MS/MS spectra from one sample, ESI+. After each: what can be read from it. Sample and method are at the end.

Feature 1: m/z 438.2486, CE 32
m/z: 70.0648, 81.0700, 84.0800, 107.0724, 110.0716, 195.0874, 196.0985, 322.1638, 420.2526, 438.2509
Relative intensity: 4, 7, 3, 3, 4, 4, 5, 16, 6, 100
Tentative composition C23H36NO7+. Retention 7.9 min.

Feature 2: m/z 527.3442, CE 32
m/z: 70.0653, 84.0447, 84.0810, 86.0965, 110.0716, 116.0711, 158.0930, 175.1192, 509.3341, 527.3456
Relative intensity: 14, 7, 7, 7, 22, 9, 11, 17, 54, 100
annotation: C4H8N+, C4H6NO+, C5H10N+, C5H12N+, C5H8N3+, C5H10NO2+, C6H12N3O2+, C6H15N4O2+, C26H45N4O6+, C26H47N4O7+ precursor
Tentative composition C26H47N4O7+. Retention 7.9 min.

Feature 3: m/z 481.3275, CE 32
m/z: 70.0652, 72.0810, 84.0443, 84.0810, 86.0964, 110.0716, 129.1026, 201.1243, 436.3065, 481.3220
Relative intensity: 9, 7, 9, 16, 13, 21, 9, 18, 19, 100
Losses from the precursor: CH3NO to 436.3065. By mass alone: 129.1026 C6H13N2O+, 110.0716 C5H8N3+, 86.0964 C5H12N+, 84.0810 C5H10N+, 84.0443 C4H6NO+, 72.0810 C4H10N+, 70.0652 C4H8N+. Possible markers: 110.0716 (histidine immonium), 86.0964 (leucine or isoleucine immonium), 84.0810 (lysine or pipecolate immonium). The spectrum may be mixed. Retention 7.9 min.

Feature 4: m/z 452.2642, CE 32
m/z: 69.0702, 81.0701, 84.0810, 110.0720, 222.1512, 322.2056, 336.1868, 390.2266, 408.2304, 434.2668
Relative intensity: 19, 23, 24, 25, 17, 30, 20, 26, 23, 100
Tentative composition C24H38NO7+. A better scan would help confirm this. Retention 7.9 min.

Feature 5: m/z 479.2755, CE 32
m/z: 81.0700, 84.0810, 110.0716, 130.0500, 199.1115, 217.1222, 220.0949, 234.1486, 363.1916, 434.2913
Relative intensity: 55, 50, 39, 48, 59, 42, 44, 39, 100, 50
By mass alone: 130.0500 C5H8NO3+, 110.0716 C5H8N3+, 84.0810 C5H10N+, 81.0700 C6H9+. Possible markers: 110.0716 (histidine immonium), 84.0810 (lysine or pipecolate immonium). Retention 7.9 min.

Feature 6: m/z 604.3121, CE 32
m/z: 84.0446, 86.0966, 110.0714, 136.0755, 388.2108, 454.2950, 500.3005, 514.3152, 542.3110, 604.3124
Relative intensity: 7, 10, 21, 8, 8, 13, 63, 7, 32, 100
By mass alone: 136.0755 C8H10NO+, 110.0714 C5H8N3+, 86.0966 C5H12N+, 84.0446 C4H6NO+. Possible markers: 110.0714 (histidine immonium), 86.0966 (leucine or isoleucine immonium). Retention 7.9 min.

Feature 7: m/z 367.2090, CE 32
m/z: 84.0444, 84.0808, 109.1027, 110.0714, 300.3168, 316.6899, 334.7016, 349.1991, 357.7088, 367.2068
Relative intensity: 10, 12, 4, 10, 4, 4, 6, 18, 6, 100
Losses from the precursor: H2O to 349.1991. Candidate ion formulas, none certain: C16H27N6O4+ 0.75. Top candidate: [M+H]+ of C16H26N6O4. Assuming C16H27N6O4+: fragments: 349.1991 C16H25N6O3+, 110.0714 C5H8N3+, 84.0808 C5H10N+, 84.0444 C4H6NO+. Retention 7.9 min.

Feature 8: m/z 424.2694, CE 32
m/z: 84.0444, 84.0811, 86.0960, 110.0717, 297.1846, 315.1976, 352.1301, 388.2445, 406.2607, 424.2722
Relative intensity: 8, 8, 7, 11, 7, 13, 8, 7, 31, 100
annotation: C4H6NO+, C5H10N+, C5H12N+, -, C20H25O2+, -, -, -, C23H36NO5+, C23H38NO6+ precursor
Tentative composition C23H38NO6+. Retention 7.9 min.

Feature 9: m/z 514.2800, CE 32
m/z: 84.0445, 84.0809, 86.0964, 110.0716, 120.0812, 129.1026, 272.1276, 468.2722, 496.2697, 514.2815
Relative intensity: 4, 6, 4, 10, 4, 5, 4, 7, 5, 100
annotation: C4H6NO+, C5H10N+, C5H12N+, -, C8H10N+, -, C16H18NO3+, -, C29H38NO6+, C29H40NO7+ precursor
Tentative composition C29H40NO7+. A better scan would help confirm this. Retention 7.9 min.

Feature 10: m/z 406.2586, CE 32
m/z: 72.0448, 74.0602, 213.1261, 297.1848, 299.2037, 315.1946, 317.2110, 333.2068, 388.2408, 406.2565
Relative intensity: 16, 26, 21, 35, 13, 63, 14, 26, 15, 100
Losses from the precursor: C3H9NO2 to 315.1946. Candidate ion formulas, none certain: C23H36NO5+ 0.72. Assuming C23H36NO5+: assigned ions: 333.2068 C20H29O4+, 317.2110 C20H29O3+, 315.1946 C20H27O3+, 297.1848 C20H25O2+, 74.0602 C3H8NO+, 72.0448 C3H6NO+. Retention 7.9 min.

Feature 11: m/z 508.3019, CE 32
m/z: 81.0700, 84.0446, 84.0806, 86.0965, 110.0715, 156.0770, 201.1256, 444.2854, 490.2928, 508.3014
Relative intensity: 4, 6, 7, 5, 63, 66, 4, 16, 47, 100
annotation: C6H9+, C4H6NO+, C5H10N+, C5H12N+, C5H8N3+, C6H10N3O2+, -, C25H38N3O4+, C26H40N3O6+, C26H42N3O7+ precursor
Tentative composition C26H42N3O7+. Retention 7.9 min.

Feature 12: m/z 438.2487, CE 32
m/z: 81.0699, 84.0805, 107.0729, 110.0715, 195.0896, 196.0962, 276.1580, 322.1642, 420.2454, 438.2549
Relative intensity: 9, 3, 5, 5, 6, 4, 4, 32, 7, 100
By mass alone: 110.0715 C5H8N3+, 84.0805 C5H10N+, 81.0699 C6H9+. Possible markers: 110.0715 (histidine immonium). Retention 7.9 min.

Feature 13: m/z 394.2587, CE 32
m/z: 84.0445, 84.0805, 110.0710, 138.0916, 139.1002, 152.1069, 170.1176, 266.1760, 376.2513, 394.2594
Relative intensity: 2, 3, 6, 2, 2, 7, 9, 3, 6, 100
annotation: C4H6NO+, C5H10N+, -, C8H12NO+, -, C9H14NO+, C9H16NO2+, C15H24NO3+, -, C22H36NO5+ precursor
Tentative composition C22H36NO5+. Retention 7.9 min.

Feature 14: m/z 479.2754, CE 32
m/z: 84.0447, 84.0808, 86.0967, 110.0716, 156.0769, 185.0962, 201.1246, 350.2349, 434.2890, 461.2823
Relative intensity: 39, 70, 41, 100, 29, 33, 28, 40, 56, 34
annotation: C4H6NO+, C5H10N+, C5H12N+, -, -, C13H13O+, -, C23H30N2O+•, -, -
Tentative composition C25H39N2O7+. This ion alone may not settle the call. The spectrum may be mixed. Retention 8.0 min.

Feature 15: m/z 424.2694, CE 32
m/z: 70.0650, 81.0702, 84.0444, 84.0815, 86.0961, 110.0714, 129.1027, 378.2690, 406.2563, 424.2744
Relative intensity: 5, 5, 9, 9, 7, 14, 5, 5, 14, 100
By mass alone: 129.1027 C6H13N2O+, 110.0714 C5H8N3+, 86.0961 C5H12N+, 84.0444 C4H6NO+, 81.0702 C6H9+, 70.0650 C4H8N+. Possible markers: 110.0714 (histidine immonium), 86.0961 (leucine or isoleucine immonium), 84.0444 (glutamate or glutamine fragment). Retention 8.0 min.

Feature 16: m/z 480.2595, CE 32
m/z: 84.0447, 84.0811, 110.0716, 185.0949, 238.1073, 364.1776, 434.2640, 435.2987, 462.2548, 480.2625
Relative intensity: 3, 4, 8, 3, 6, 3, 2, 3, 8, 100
annotation: C4H6NO+, C5H10N+, -, -, C12H16NO4+, -, -, -, -, C25H38NO8+ precursor
Tentative composition C25H38NO8+. This spectrum alone may not be enough to confirm it. Retention 8.0 min.

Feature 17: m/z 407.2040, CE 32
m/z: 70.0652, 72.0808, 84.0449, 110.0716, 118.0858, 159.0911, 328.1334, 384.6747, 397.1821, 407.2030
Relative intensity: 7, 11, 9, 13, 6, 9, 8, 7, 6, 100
By mass alone: 118.0858 C5H12NO2+, 110.0716 C5H8N3+, 84.0449 C4H6NO+, 72.0808 C4H10N+, 70.0652 C4H8N+. Possible markers: 110.0716 (histidine immonium), 84.0449 (glutamate or glutamine fragment), 70.0652 (proline immonium). Retention 8.0 min.

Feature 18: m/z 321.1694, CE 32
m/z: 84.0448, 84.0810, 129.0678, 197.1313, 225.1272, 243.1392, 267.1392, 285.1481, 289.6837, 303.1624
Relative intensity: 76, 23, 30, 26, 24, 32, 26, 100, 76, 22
Losses from the precursor: 2 H2O to 285.1481. By mass alone: 84.0810 C5H10N+, 84.0448 C4H6NO+. Possible markers: 84.0810 (lysine or pipecolate immonium), 84.0448 (glutamate or glutamine fragment). Retention 8.0 min.

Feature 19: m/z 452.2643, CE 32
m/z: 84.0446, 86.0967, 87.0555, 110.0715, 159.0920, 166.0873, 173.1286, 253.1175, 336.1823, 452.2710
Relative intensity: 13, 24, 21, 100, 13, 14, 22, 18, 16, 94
By mass alone: 173.1286 C8H17N2O2+, 159.0920 C10H11N2+, 110.0715 C5H8N3+, 87.0555 C3H7N2O+, 86.0967 C5H12N+, 84.0446 C4H6NO+. Possible markers: 110.0715 (histidine immonium), 86.0967 (leucine or isoleucine immonium). The spectrum may be mixed. Retention 8.0 min.

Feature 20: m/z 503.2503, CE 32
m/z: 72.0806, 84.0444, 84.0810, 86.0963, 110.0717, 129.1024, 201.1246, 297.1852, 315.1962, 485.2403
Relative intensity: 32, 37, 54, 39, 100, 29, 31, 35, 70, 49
Losses from the precursor: H2O to 485.2403. Candidate ion formulas, none certain: C25H35N4O7+ 0.55. Top candidate: [M+H]+ of C25H34N4O7. Assuming C25H35N4O7+: fragments: 485.2403 C25H33N4O6+, 315.1962 C20H27O3+, 297.1852 C20H25O2+, 129.1024 C6H13N2O+, 110.0717 C5H8N3+, 86.0963 C5H12N+, 84.0810 C5H10N+, 84.0444 C4H6NO+, 72.0806 C4H10N+. Retention 8.0 min.

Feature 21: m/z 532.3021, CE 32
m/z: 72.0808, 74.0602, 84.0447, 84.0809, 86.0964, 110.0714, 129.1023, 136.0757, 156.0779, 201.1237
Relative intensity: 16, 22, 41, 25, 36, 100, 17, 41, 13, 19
Candidate ion formulas, none certain: C28H42N3O7+ 0.77. Top candidate: [M+H]+ of C28H41N3O7. Assuming C28H42N3O7+: fragments: 201.1237 C9H17N2O3+, 136.0757 C8H10NO+, 129.1023 C6H13N2O+, 110.0714 C5H8N3+, 86.0964 C5H12N+, 84.0809 C5H10N+, 84.0447 C4H6NO+, 74.0602 C3H8NO+, 72.0808 C4H10N+. The spectrum may be mixed. Retention 8.0 min.

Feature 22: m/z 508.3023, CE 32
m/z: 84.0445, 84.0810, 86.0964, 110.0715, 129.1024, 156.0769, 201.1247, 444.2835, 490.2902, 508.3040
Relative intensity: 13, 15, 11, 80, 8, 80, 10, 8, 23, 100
annotation: C4H6NO+, C5H10N+, C5H12N+, C5H8N3+, C6H13N2O+, C6H10N3O2+, -, -, C26H40N3O6+, C26H42N3O7+ precursor
Tentative composition C26H42N3O7+. Retention 8.0 min.

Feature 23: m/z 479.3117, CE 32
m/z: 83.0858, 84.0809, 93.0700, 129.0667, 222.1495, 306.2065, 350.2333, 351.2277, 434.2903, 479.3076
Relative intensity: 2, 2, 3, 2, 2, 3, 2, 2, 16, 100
Losses from the precursor: CH3NO to 434.2903. Candidate ion formulas, none certain: C26H43N2O6+ 0.65. Assuming C26H43N2O6+: peaks explained: 434.2903 C25H40NO5+, 351.2277 C19H31N2O4+, 350.2333 C20H32NO4+, 306.2065 C18H28NO3+, 222.1495 C13H20NO2+, 129.0667 C5H9N2O2+, 93.0700 C7H9+, 84.0809 C5H10N+, 83.0858 C6H11+. Retention 8.0 min.

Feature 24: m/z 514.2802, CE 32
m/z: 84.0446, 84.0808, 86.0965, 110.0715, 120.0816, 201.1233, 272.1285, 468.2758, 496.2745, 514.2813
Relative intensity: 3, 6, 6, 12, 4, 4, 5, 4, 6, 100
annotation: C4H6NO+, C5H10N+, C5H12N+, -, C8H10N+, -, C16H18NO3+, C28H38NO5+, -, C29H40NO7+ precursor
Tentative composition C29H40NO7+. A better scan would help confirm this. Retention 8.0 min.

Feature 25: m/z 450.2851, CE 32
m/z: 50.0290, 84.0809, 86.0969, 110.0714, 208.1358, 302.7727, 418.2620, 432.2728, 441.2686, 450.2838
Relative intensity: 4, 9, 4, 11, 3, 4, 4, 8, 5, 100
Tentative composition C25H40NO6+. A better scan would help confirm this. Retention 8.0 min.

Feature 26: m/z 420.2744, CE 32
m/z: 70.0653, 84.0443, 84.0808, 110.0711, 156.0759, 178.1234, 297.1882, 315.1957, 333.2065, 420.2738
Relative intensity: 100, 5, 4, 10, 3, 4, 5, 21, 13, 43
annotation: C4H8N+, C4H6NO+, C5H10N+, -, -, -, -, C20H27O3+, C20H29O4+, C24H38NO5+ precursor
Tentative composition C24H38NO5+. Retention 8.0 min.

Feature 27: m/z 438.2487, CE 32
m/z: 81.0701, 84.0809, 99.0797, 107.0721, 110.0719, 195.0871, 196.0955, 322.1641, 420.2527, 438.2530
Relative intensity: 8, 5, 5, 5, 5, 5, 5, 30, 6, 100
By mass alone: 84.0809 C5H10N+, 81.0701 C6H9+. Possible markers: 84.0809 (lysine or pipecolate immonium). Retention 8.0 min.

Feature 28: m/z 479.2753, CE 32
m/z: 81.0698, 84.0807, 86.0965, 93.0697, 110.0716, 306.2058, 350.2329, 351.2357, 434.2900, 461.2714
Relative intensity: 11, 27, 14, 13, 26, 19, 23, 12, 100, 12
Tentative composition C25H39N2O7+. This ion alone may not settle the call. The spectrum may be mixed. Retention 8.0 min.

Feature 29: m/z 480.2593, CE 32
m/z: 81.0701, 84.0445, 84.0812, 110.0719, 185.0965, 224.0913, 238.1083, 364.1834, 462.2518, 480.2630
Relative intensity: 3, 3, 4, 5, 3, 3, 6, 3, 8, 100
By mass alone: 84.0812 C5H10N+, 84.0445 C4H6NO+, 81.0701 C6H9+. Possible markers: 84.0812 (lysine or pipecolate immonium), 84.0445 (glutamate or glutamine fragment). Retention 8.0 min.

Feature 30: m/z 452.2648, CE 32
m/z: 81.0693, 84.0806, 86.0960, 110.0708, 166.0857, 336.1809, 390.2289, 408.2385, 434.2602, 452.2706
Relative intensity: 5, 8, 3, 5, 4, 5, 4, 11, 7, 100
By mass alone: 86.0960 C5H12N+, 84.0806 C5H10N+. Possible markers: 86.0960 (leucine or isoleucine immonium), 84.0806 (lysine or pipecolate immonium). Retention 8.0 min.

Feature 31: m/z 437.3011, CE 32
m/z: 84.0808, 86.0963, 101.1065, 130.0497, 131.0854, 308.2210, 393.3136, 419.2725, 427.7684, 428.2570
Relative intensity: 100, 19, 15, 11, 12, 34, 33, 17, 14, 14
By mass alone: 131.0854 C10H11+, 130.0497 C5H8NO3+, 86.0963 C5H12N+, 84.0808 C5H10N+. Possible markers: 86.0963 (leucine or isoleucine immonium), 84.0808 (lysine or pipecolate immonium). Retention 8.0 min.

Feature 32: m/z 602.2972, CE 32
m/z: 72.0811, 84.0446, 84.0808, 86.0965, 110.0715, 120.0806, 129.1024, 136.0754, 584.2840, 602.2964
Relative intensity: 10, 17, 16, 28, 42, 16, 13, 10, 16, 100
By mass alone: 129.1024 C6H13N2O+, 120.0806 C8H10N+, 110.0715 C5H8N3+, 86.0965 C5H12N+, 84.0808 C5H10N+, 84.0446 C4H6NO+, 72.0811 C4H10N+. Possible markers: 120.0806 (phenylalanine immonium), 110.0715 (histidine immonium), 86.0965 (leucine or isoleucine immonium). Retention 8.0 min.

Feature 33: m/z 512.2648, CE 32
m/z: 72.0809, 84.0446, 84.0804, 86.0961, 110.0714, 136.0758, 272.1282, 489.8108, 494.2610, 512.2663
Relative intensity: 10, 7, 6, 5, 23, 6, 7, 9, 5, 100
By mass alone: 136.0758 C8H10NO+, 110.0714 C5H8N3+, 86.0961 C5H12N+, 84.0804 C5H10N+, 84.0446 C4H6NO+, 72.0809 C4H10N+. Possible markers: 136.0758 (tyrosine immonium), 110.0714 (histidine immonium), 86.0961 (leucine or isoleucine immonium). The spectrum may be mixed. Retention 8.1 min.

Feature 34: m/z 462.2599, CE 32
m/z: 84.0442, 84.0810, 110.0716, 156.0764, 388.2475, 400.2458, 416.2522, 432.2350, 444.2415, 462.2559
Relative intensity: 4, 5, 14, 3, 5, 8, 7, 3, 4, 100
By mass alone: 156.0764 C6H10N3O2+, 110.0716 C5H8N3+, 84.0810 C5H10N+, 84.0442 C4H6NO+. Possible markers: 110.0716 (histidine immonium), 84.0810 (lysine or pipecolate immonium), 84.0442 (glutamate or glutamine fragment). The spectrum may be mixed. Retention 8.1 min.

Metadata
Species: Homo sapiens
Instrument: Thermo Q Exactive HF-X Orbitrap
Clinical group: low semen quality
Material: seminal plasma
Birth outcome: Not-live birth
Run details: chromatography: Reversed phase; Acquity UPLC HSS T3 C18 (100 x 2.1mm, 1.8um); seminal quality: LSQ
Dataset: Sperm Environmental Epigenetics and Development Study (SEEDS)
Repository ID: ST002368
